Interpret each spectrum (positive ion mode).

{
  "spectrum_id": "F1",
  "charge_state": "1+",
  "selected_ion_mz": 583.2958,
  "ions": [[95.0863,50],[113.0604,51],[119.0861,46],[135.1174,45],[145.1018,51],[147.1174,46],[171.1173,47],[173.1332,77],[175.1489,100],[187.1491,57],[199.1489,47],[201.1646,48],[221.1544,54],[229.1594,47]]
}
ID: Formula candidates: C26H47O14+ (score 0.19, explains 95%). Small ions: 173.1332 C13H17+, 171.1173 C13H15+, 147.1174 C11H15+, 145.1018 C11H13+, 135.1174 C10H15+, 119.0861 C9H11+, 113.0604 C6H9O2+, 95.0863 C7H11+. Retention time: 17.6 min.

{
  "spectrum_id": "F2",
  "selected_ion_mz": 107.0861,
  "ions": [[79.0551,100,"C6H7+ (C2H4 lost)"],[81.0708,10,"C6H9+ (C2H2 lost)"],[91.0551,34,"C7H7+ (CH4 lost)"],[95.0499,7],[105.0454,3],[105.0706,15],[107.0863,39,"C8H11+ precursor"]]
}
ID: Ion formula probably C8H11+. (p = 0.82). Retention time: 17.5 min.

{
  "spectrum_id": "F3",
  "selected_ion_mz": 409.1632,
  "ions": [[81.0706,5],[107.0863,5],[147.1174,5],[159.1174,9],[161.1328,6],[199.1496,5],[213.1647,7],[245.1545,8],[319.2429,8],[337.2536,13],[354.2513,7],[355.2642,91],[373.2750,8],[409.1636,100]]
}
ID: Ion formula probably C22H26NaO6+. Some main peaks are unassigned, so the spectrum may be mixed. Retention time: 17.4 min.

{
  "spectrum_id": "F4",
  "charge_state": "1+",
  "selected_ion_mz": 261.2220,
  "ions": [[81.0708,33,"C6H9+ (C12H20O lost)"],[93.0707,24,"C7H9+ (C11H20O lost)"],[95.0863,34,"C7H11+ (C11H18O lost)"],[107.0864,24,"C8H11+ (C10H18O lost)"],[109.1018,23,"C8H13+ (C10H16O lost)"],[121.1018,56,"C9H13+ (C9H16O lost)"],[133.1016,27,"C10H13+ (C8H16O lost)"],[135.1173,48,"C10H15+ (C8H14O lost)"],[147.1174,33,"C11H15+ (C7H14O lost)"],[161.1332,35,"C12H17+ (C6H12O lost)"],[177.0920,28],[191.1075,62],[243.2114,37,"C18H27+ (H2O lost)"],[261.2224,100,"C18H29O+ precursor"]]
}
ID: The ion is C18H29O+. (p = 1.00). Retention time: 17.9 min.

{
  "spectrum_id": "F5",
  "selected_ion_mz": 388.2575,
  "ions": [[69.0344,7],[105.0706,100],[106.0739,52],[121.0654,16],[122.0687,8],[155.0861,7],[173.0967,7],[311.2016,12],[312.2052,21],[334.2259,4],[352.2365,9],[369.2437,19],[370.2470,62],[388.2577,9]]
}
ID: Ion formula probably C24H35O4+. What was isolated is the M+1 isotope of that ion. (p = 0.86). Retention time: 17.4 min.

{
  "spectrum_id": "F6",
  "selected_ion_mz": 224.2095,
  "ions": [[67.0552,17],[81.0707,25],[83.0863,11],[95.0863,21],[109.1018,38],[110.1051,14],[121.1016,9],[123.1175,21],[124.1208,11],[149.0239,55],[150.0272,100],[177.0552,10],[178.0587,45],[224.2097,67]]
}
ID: The ion is C15H27O+. What was isolated is the M+1 isotope of that ion. Retention time: 17.9 min.

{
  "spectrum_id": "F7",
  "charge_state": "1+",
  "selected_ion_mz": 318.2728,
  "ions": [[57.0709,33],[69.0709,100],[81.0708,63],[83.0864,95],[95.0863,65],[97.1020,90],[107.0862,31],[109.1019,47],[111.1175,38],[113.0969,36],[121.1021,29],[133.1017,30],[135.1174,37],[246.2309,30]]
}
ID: Small ions: 113.0969 C7H13O+, 111.1175 C8H15+, 109.1019 C8H13+, 107.0862 C8H11+, 97.1020 C7H13+, 95.0863 C7H11+, 83.0864 C6H11+, 81.0708 C6H9+, 69.0709 C5H9+, 57.0709 C4H9+. Retention time: 18.0 min.

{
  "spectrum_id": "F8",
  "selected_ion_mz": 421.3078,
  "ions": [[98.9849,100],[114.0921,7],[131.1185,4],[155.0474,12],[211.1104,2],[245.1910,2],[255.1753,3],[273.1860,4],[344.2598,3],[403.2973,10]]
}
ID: Neutral losses: H2O to 403.2973. Small ions: 114.0921 C6H12NO+. Retention time: 18.0 min.

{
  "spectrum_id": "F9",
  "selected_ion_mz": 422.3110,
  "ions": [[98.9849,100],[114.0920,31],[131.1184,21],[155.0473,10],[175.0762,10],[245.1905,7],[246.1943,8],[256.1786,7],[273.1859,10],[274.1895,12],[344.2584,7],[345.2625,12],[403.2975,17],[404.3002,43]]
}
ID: Neutral losses: H2O to 404.3002. Small ions: 114.0920 C6H12NO+. Retention time: 18.0 min.

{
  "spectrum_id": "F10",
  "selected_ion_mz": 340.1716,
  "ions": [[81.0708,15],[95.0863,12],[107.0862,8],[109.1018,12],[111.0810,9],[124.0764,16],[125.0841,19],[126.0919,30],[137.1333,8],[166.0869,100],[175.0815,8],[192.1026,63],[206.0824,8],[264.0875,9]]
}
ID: Formula candidates: C12H26N3O8+ (score 0.12, explains 89%). Small ions: 137.1333 C10H17+, 126.0919 C7H12NO+, 124.0764 C7H10NO+, 111.0810 C7H11O+, 109.1018 C8H13+, 107.0862 C8H11+, 95.0863 C7H11+, 81.0708 C6H9+. Retention time: 17.7 min.

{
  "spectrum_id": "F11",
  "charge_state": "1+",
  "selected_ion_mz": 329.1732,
  "ions": [[81.0708,33,"C6H9+"],[83.0863,21,"C6H11+"],[93.0707,22,"C7H9+"],[95.0863,40,"C7H11+"],[98.9849,100],[107.0863,21,"C8H11+"],[109.1019,27,"C8H13+"],[121.1021,24,"C9H13+"],[125.0966,25,"C8H13O+"],[133.1017,21,"C10H13+ (C8H13NaO4 lost)"],[147.1173,22,"C11H15+ (C7H11NaO4 lost)"],[275.2019,43],[293.2121,23],[329.1744,54,"C18H26NaO4+ precursor"]]
}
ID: Ion formula probably C18H26NaO4+. (p = 0.59). Retention time: 17.9 min.

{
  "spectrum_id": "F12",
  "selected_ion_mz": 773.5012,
  "ions": [[121.0654,18,"C8H9O+"],[129.0553,3],[147.0657,4],[155.0861,3],[173.0967,3],[293.1905,3],[311.2016,19,"C21H27O2+"],[333.2224,5,"C24H29O+"],[351.2330,8,"C24H31O2+"],[369.2431,100,"C24H33O3+"],[370.2469,4],[387.2539,44,"C24H35O4+"]]
}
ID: Ion formula probably C48H69O8+. (p = 0.69). Retention time: 17.5 min.

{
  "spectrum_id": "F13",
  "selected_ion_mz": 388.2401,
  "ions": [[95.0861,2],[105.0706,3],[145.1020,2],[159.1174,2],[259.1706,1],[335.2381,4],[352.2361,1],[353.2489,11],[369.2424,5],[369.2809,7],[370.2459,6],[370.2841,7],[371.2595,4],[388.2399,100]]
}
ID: Small ions: 159.1174 C12H15+, 145.1020 C11H13+, 105.0706 C8H9+, 95.0861 C7H11+. Retention time: 17.8 min.

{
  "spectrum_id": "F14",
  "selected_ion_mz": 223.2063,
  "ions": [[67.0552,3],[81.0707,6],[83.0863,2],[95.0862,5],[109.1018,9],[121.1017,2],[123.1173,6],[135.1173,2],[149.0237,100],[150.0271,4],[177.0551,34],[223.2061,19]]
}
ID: The ion is C15H27O+. Some main peaks are unassigned, so the spectrum may be mixed. Retention time: 17.9 min.

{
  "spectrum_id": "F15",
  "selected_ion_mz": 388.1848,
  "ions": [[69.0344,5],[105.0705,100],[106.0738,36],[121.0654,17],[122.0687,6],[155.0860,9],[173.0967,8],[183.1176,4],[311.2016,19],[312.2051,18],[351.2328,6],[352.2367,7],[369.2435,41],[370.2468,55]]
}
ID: Ion formula probably C22H27O6+. What was isolated is the M+1 isotope of that ion. Retention time: 17.4 min.

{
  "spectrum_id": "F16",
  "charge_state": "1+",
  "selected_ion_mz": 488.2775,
  "ions": [[69.0708,4,"C5H9+"],[70.0661,20,"C4H8N+"],[86.0972,100,"C5H12N+"],[98.9849,5],[116.0712,94,"C5H10NO2+"],[232.1340,6,"C14H18NO2+"],[355.2644,7,"C24H35O2+ (C2H3N3O4 lost)"]]
}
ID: Likely formula C26H37N3O6 ([M+H]+, ion C26H38N3O6+). Likely class: Carboxylic acids and derivatives. (p = 0.81). Retention time: 17.7 min.
Ranked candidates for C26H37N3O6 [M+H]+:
- CCC(C)C(NC(=O)C(=O)Cc1ccccc1)C(=O)NC(C(=O)N1CCCC1C(=O)O)C(C)CC (in silico) 0.09
- CCC(C)C(NC(=O)C(CC(C)C)NC(=O)C(=O)Cc1ccccc1)C(=O)N1CCCC1C(=O)O (in silico) 0.03
- not listed 0.88

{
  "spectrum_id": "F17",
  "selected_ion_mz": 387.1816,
  "ions": [[69.0345,4,"C4H5O+"],[83.0500,2],[93.0707,3],[105.0705,100,"C8H9+"],[121.0653,16,"C8H9O+"],[129.0552,2],[155.0860,4],[173.0968,4],[311.2016,10],[333.2224,3],[341.1509,2],[351.2337,6],[369.2434,34]]
}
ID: [M+H]+ of C22H26O6; a weak lead is Cc1ccc(C2OC3COC(c4ccc(C)cc4)OC3C(C(O)CO)O2)cc1 or something close to it. (p = 0.51). Retention time: 17.4 min.
Ranked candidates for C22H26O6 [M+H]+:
- Cc1ccc(C2OC3COC(c4ccc(C)cc4)OC3C(C(O)CO)O2)cc1 0.38
- Cc1ccc(C2OCC(C(O)C(O)C3COC(c4ccc(C)cc4)O3)O2)cc1 0.04
- Cc1ccc(C2OCC(C3OC(c4ccc(C)cc4)OC3C(O)CO)O2)cc1 0.04
- not listed 0.54

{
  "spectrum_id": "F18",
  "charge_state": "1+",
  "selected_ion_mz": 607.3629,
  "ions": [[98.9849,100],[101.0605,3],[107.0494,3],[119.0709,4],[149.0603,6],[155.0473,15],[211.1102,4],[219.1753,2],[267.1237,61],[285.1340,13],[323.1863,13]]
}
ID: Formula candidates: C30H56O10P+ (score 0.49, explains 96%). Retention time: 17.9 min.

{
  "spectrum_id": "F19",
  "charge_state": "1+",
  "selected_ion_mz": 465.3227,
  "ions": [[95.0862,19,"C7H11+"],[98.9849,45],[107.0863,19,"C8H11+"],[145.1017,23,"C11H13+"],[147.1176,18,"C11H15+"],[159.1174,24,"C12H15+"],[161.1329,17,"C12H17+"],[213.1646,25,"C16H21+"],[253.1960,41,"C19H25+"],[281.2274,18],[295.2426,18],[367.3014,18,"C26H39O+ (CH6O5 lost)"],[383.2953,32,"C26H39O2+ (CH6O4 lost)"],[411.2910,100,"C27H39O3+ (3 H2O lost)"]]
}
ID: Likely formula C27H44O6 ([M+H]+, ion C27H45O6+). Likely class: Steroids and steroid derivatives. (p = 0.85). Retention time: 17.9 min.

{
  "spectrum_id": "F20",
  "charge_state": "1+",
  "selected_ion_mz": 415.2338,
  "ions": [[95.0499,33,"C6H7O+"],[95.0863,27,"C7H11+"],[107.0863,25,"C8H11+"],[109.0655,62,"C7H9O+"],[109.1019,25,"C8H13+"],[119.0863,21,"C9H11+"],[135.1174,41,"C10H15+"],[137.0966,29,"C9H13O+"],[151.1124,20,"C10H15O+"],[179.1074,21,"C11H15O2+"],[199.0972,53,"C10H15O4+"],[245.1027,23,"C11H17O6+ (C10H18O2 lost)"],[361.2025,48,"C21H29O5+ (3 H2O lost)"],[379.2128,100,"C21H31O6+ (2 H2O lost)"]]
}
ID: Likely formula C21H34O8 ([M+H]+, ion C21H35O8+). (p = 0.84). Retention time: 17.5 min.

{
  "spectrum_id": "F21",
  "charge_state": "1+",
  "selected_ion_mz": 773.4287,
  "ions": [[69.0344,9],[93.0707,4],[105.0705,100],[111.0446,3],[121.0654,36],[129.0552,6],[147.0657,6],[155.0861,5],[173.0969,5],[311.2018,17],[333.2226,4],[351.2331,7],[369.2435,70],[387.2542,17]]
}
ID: Small ions: 121.0654 C8H9O+, 105.0705 C8H9+, 69.0344 C4H5O+. Retention time: 17.5 min.

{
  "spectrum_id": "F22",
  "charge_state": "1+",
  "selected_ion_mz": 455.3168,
  "ions": [[95.0865,36,"C7H11+"],[98.9849,100],[107.0865,30,"C8H11+"],[109.1018,44,"C8H13+"],[123.0811,38,"C8H11O+"],[133.1017,31,"C10H13+"],[149.0966,31,"C10H13O+"],[159.1174,31,"C12H15+"],[173.1334,36,"C13H17+"],[175.1489,49,"C13H19+"],[187.1491,31,"C14H19+"],[191.1443,33,"C13H19O+"],[201.1653,28,"C15H21+"],[437.3081,29,"C29H41O3+ (H2O lost)"]]
}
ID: The ion is C29H43O4+. A better scan would help confirm this. (p = 0.95). Retention time: 18.0 min.

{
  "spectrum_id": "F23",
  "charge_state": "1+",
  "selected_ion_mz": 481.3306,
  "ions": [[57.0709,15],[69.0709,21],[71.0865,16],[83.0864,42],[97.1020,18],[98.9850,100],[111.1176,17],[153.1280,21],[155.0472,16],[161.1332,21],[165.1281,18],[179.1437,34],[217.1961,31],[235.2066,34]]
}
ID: Formula candidates: C24H50O7P+ (score 0.28, explains 100%). Small ions: 161.1332 C12H17+, 111.1176 C8H15+, 97.1020 C7H13+, 83.0864 C6H11+, 71.0865 C5H11+, 69.0709 C5H9+, 57.0709 C4H9+. Retention time: 17.8 min.

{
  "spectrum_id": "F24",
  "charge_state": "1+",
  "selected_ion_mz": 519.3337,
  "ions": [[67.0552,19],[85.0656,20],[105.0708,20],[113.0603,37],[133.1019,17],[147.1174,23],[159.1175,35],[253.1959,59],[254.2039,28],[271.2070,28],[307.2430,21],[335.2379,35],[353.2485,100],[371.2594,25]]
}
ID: Small ions: 159.1175 C12H15+, 147.1174 C11H15+, 133.1019 C10H13+, 113.0603 C6H9O2+, 105.0708 C8H9+, 85.0656 C5H9O+, 67.0552 C5H7+. Retention time: 17.6 min.

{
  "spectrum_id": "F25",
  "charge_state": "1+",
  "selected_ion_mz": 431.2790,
  "ions": [[95.0864,18,"C7H11+"],[97.0656,16,"C6H9O+"],[98.9847,12],[107.0864,13,"C8H11+"],[109.1018,13,"C8H13+"],[121.1020,12,"C9H13+"],[159.1175,13,"C12H15+"],[313.2189,11,"C21H29O2+ (C3H11NaO3 lost)"],[335.2386,16,"C24H31O+ (H9NaO4 lost)"],[353.2484,26],[354.2524,19],[355.2652,14,"C24H35O2+ (H5NaO3 lost)"],[389.2695,27,"C22H38NaO4+ (C2H2O lost)"],[431.2789,100,"C24H40NaO5+ precursor"]]
}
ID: [M+Na]+ of C24H40O5; a weak lead is Muricholic acid, CC(CCC(=O)O)C1CCC2C3C(O)C(O)C4CC(O)CCC4(C)C3CCC12C or something close to it. (p = 0.57). Retention time: 17.6 min.
Ranked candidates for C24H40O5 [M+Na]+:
- Muricholic acid, CC(CCC(=O)O)C1CCC2C3C(O)C(O)C4CC(O)CCC4(C)C3CCC12C 0.17
- not listed 0.83

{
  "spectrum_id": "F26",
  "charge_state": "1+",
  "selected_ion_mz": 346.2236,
  "ions": [[67.0552,15,"C5H7+"],[69.0708,21,"C5H9+"],[81.0706,17,"C6H9+"],[93.0706,16,"C7H9+"],[95.0862,26,"C7H11+"],[97.0655,60,"C6H9O+"],[99.0448,40,"C5H7O2+"],[101.0604,33,"C5H9O2+"],[107.0861,14,"C8H11+"],[109.1018,13,"C8H13+"],[111.0811,22,"C7H11O+"],[113.0603,100,"C6H9O2+"],[121.1018,12,"C9H13+"],[123.0809,24,"C8H11O+"]]
}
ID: Likely formula C17H28O6 ([M+NH4]+, ion C17H32NO6+). (p = 0.84). Retention time: 17.4 min.

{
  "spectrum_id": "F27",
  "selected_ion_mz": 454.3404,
  "ions": [[89.0605,9,"C4H9O2+"],[95.0863,14,"C7H11+"],[98.9849,19],[109.1019,14,"C8H13+"],[121.1019,9,"C9H13+"],[147.1174,9,"C11H15+"],[149.1331,9,"C11H17+"],[159.1176,10,"C12H15+"],[171.1385,100,"C10H19O2+"],[172.1419,35],[187.1488,10,"C14H19+"],[201.1647,10,"C15H21+"],[203.1803,12,"C15H23+"],[454.3417,14,"C22H48NO8+ precursor"]]
}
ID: Ion formula probably C22H48NO8+. The call may need more than this one scan. (p = 0.63). Retention time: 17.8 min.

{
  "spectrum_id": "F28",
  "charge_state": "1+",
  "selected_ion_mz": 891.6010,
  "ions": [[149.0967,12,"C10H13O+"],[159.1174,10,"C12H15+"],[173.1331,9,"C13H17+"],[175.1488,10,"C13H19+"],[199.1489,9,"C15H19+"],[319.2432,9,"C24H31+"],[337.2537,41,"C24H33O+"],[355.2643,100,"C24H35O2+"],[373.2747,26,"C24H37O3+"],[419.2960,12,"C29H39O2+"],[437.3068,18,"C29H41O3+"],[455.3174,17,"C29H43O4+"],[465.3018,11,"C30H41O4+"],[483.3129,12,"C30H43O5+"]]
}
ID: Ion formula probably C54H83O10+. (p = 0.73). Retention time: 18.0 min.

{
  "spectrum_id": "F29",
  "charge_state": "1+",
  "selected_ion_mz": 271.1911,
  "ions": [[81.0708,15,"C6H9+ (C9H18O4 lost)"],[83.0864,12,"C6H11+ (C9H16O4 lost)"],[95.0863,23,"C7H11+ (C8H16O4 lost)"],[109.1018,20,"C8H13+ (C7H14O4 lost)"],[123.0811,11,"C8H11O+ (C7H16O3 lost)"],[125.0604,12,"C7H9O2+ (C8H18O2 lost)"],[133.1017,10,"C10H13+ (C5H14O4 lost)"],[137.0965,11,"C9H13O+ (C6H14O3 lost)"],[177.1280,12,"C12H17O+ (C3H10O3 lost)"],[189.1645,100,"C14H21+ (CH6O4 lost)"],[199.1490,15,"C15H19+ (H8O4 lost)"],[207.1750,17,"C14H23O+ (CH2O2 + H2O lost)"],[217.1595,47,"C15H21O+ (3 H2O lost)"],[235.1700,62,"C15H23O2+ (2 H2O lost)"]]
}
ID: Likely formula C15H26O4 ([M+H]+, ion C15H27O4+). Likely class: Fatty Acyls. (p = 0.83). Retention time: 17.4 min.

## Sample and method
Species: Mus musculus
MS platform: Q-Exactive
Study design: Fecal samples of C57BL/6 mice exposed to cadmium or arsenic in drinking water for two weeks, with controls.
Method: nanoLC Q-Exactive positive DDA
Material: feces
Strain: C57BL/6
Time: 2 weeks exposure
Medium: drinking water
Project: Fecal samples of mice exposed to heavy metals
